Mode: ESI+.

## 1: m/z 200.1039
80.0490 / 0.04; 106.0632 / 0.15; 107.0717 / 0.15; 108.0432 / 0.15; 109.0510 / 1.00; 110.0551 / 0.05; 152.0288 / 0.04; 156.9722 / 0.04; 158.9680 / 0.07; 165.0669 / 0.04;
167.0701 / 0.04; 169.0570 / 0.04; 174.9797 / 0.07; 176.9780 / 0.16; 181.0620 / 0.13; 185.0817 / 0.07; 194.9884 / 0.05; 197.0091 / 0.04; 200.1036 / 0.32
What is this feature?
Formula candidates: C8H14N3O3+ (58% of fragment height). RT 303 s.

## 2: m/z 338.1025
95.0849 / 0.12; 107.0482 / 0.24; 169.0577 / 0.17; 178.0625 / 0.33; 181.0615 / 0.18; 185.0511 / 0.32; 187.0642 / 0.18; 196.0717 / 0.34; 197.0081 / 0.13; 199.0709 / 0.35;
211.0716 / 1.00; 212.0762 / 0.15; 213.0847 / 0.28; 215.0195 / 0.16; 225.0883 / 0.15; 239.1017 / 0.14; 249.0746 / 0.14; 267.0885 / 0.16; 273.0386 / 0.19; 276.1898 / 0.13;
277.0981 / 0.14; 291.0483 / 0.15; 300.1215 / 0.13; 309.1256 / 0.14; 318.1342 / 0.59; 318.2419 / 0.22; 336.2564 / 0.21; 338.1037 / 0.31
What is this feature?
Unassigned. RT 305 s.

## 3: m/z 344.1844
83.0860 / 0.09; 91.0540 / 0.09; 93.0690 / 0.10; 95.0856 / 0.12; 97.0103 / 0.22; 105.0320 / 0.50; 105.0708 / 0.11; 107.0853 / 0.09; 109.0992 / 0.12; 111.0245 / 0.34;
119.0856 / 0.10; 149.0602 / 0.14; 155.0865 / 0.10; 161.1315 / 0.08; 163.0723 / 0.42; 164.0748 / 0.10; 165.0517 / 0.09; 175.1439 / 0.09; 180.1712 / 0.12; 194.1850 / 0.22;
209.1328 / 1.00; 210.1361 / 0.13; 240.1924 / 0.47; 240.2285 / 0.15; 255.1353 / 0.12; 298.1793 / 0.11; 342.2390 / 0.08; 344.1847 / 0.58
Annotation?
Losses from the precursor: CH2O2 to 298.1793. By mass alone: 83.0860 C6H11+. RT 306 s.

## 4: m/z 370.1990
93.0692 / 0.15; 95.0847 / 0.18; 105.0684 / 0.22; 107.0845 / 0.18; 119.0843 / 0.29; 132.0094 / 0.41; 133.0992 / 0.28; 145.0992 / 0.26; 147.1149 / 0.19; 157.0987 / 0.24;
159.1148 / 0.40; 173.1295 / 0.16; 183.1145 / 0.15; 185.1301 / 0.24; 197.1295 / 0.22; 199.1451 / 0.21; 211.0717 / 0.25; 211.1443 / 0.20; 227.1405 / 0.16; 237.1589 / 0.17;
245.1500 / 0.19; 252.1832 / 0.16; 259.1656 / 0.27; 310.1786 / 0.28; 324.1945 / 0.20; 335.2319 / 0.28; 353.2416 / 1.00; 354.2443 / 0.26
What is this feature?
Losses from the precursor: CH2O2 to 324.1945, C2H4O2 to 310.1786. RT 307 s.

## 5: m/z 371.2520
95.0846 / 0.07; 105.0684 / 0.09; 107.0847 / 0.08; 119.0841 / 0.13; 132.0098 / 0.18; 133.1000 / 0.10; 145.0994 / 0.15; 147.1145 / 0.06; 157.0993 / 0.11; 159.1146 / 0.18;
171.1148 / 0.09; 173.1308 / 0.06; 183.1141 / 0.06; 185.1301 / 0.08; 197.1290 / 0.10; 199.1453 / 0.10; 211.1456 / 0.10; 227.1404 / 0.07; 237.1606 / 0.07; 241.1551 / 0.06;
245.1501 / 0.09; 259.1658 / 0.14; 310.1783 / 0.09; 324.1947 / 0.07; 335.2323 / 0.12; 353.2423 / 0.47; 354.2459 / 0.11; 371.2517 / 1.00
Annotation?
Losses from the precursor: H2O to 353.2423, 2 H2O to 335.2323. RT 308 s.

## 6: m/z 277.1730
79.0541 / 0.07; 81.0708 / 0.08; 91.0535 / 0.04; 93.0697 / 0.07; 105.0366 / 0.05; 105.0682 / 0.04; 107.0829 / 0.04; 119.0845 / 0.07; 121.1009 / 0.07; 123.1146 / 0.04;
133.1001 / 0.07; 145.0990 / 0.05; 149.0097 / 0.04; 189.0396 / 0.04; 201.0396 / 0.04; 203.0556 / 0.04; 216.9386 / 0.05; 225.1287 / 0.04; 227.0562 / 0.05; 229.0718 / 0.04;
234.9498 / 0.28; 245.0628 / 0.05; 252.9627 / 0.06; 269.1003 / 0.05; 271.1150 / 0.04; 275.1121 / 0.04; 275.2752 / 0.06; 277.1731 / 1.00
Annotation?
By mass alone: 81.0708 C6H9+. RT 317 s.

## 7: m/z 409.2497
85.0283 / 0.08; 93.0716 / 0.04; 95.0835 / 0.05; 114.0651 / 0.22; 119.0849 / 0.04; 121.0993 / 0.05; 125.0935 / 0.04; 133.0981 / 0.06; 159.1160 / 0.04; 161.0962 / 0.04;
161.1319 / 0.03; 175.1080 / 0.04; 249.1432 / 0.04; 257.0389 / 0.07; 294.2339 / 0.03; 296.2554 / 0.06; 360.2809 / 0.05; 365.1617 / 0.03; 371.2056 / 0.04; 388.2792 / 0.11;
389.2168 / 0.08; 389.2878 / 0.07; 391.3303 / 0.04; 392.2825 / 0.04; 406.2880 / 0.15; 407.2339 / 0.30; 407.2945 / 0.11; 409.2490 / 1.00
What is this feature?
By mass alone: 114.0651 C4H8N3O+, 93.0716 C7H9+. RT 320 s.

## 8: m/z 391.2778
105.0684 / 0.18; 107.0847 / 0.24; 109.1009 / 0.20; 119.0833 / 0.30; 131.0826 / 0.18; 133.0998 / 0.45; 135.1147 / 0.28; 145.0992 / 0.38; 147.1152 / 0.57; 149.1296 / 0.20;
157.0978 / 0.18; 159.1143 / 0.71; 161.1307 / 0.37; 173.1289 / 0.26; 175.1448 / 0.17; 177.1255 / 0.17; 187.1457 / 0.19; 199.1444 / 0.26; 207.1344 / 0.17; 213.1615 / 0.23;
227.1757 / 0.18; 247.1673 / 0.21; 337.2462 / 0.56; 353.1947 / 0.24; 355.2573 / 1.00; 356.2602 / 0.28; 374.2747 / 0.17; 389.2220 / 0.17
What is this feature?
Losses from the precursor: 2 H2O to 355.2573, 3 H2O to 337.2462. RT 325 s.

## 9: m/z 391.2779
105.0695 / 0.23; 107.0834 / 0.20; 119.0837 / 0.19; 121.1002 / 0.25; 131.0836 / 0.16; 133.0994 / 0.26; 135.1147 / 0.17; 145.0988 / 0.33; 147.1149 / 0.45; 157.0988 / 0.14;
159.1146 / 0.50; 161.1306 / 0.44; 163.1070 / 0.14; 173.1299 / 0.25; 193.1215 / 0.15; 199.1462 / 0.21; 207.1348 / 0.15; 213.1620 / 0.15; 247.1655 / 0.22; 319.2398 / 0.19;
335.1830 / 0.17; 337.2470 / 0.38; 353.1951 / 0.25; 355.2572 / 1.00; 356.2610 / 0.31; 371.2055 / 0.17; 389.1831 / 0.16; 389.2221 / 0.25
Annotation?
Losses from the precursor: 2 H2O to 355.2572, 3 H2O to 337.2470. By mass alone: 163.1070 C6H15N2O3+. RT 326 s.

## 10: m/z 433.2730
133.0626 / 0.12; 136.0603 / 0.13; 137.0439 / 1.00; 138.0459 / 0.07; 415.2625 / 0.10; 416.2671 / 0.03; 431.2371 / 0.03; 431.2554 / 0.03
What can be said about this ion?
Formula candidates: C24H37N2O5+ (89% of fragment height). Losses from the precursor: H2O to 415.2625. RT 329 s.

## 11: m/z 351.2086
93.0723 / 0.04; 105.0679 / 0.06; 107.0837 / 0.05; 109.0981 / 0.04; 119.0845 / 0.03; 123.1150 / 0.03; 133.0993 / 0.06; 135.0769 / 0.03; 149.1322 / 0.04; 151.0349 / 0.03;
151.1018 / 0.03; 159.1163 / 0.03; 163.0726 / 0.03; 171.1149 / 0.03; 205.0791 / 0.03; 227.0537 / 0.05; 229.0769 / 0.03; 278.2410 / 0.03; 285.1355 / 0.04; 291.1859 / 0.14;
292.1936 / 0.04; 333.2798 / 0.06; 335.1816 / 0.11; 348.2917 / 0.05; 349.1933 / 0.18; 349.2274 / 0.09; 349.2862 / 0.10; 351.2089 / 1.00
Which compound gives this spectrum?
Losses from the precursor: C2H4O2 to 291.1859. RT 330 s.

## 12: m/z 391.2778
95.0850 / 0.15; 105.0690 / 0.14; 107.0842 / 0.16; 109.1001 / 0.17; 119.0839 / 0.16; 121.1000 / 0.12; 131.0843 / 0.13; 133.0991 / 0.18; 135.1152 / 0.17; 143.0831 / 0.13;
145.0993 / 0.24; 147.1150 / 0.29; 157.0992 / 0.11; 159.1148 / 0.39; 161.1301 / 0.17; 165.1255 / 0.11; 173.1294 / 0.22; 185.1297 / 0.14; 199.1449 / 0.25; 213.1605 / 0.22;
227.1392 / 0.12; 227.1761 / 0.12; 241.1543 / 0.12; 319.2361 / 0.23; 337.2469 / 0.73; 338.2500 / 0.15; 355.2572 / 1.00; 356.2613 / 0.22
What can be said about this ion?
Tentative composition C24H37O4+. What was isolated is the M+2 isotope of that ion. RT 334 s.

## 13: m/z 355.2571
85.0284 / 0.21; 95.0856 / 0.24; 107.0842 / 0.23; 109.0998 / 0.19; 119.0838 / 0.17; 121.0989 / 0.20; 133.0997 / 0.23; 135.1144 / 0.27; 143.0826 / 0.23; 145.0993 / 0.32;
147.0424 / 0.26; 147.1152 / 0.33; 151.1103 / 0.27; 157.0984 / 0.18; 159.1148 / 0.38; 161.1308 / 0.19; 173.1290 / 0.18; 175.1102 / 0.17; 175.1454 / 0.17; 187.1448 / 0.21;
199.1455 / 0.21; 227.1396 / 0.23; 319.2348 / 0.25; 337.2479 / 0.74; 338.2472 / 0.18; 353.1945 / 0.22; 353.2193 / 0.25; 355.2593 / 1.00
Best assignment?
Formula candidates: C19H35N2O4+ (81% of fragment height). The first would be C19H34N2O4 as [M+H]+. Assuming C19H35N2O4+: fragment formulas: 337.2479 C19H33N2O3+, 227.1396 C11H19N2O3+, 199.1455 C10H19N2O2+, 187.1448 C9H19N2O2+, 175.1454 C8H19N2O2+, 175.1102 C7H15N2O3+, 173.1290 C8H17N2O2+, 161.1308 C7H17N2O2+, 159.1148 C7H15N2O2+, 157.0984 C7H13N2O2+, 151.1103 C5H15N2O3+, 147.1152 C6H15N2O2+, 147.0424 C4H7N2O4+, 145.0993 C6H13N2O2+, 143.0826 C6H11N2O2+, 135.1144 C5H15N2O2+, 133.0997 C5H13N2O2+, 121.0989 C4H13N2O2+, 119.0838 C4H11N2O2+, 109.0998 C8H13+, 95.0856 C7H11+, 85.0284 C4H5O2+. Losses from the precursor: H2O to 337.2479, 2 H2O to 319.2348. RT 335 s.

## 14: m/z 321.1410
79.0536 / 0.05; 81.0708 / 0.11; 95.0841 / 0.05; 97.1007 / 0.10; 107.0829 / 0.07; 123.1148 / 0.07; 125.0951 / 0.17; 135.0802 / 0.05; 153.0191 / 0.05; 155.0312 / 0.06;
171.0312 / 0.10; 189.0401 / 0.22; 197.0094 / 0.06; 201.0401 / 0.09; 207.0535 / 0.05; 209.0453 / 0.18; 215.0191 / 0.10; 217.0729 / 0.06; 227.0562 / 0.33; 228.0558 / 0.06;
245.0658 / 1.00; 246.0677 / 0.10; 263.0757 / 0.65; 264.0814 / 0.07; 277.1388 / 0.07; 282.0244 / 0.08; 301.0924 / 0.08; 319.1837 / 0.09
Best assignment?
By mass alone: 97.1007 C7H13+, 81.0708 C6H9+. RT 346 s.

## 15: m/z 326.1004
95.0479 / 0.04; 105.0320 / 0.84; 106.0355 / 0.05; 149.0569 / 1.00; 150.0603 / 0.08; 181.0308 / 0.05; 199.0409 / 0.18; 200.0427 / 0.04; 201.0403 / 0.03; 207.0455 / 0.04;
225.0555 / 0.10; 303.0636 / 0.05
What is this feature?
No confident match or formula. RT 357 s.

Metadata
Organism: Homo sapiens
Acquired on: impact
Preparation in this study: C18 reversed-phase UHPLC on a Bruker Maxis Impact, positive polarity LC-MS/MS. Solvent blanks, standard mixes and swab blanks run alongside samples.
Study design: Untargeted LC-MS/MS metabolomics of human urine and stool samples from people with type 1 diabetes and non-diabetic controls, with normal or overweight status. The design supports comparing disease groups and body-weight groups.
Material: Stool
Method: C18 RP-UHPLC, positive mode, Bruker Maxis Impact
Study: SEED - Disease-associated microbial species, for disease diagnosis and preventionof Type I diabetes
